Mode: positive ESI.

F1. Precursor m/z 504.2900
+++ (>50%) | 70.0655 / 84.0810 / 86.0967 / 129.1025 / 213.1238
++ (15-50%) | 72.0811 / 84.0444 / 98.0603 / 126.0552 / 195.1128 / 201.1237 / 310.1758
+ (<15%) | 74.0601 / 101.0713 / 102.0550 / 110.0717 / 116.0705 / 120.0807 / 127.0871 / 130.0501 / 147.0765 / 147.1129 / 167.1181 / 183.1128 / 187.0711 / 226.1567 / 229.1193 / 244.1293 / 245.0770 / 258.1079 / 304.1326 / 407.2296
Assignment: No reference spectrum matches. No confident formula. By mass alone: 127.0871 C6H11N2O+, 126.0552 C6H8NO2+, 120.0807 C8H10N+, 116.0705 C5H10NO2+, 110.0717 C5H8N3+, 102.0550 C4H8NO2+, 101.0713 C4H9N2O+, 98.0603 C5H8NO+, 86.0967 C5H12N+, 84.0810 C5H10N+, 84.0444 C4H6NO+, 74.0601 C3H8NO+, 72.0811 C4H10N+, 70.0655 C4H8N+. Possible markers: 86.0967 (leucine or isoleucine immonium), 84.0810 (lysine or pipecolate immonium), 84.0444 (glutamate or glutamine fragment). RT = 0.7 min

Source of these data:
Source: Mus musculus
Mass spectrometer: Q Exactive
Run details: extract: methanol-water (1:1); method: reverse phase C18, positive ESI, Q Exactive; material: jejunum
Study: ABX 3D Mouse Plates 1-16
Repository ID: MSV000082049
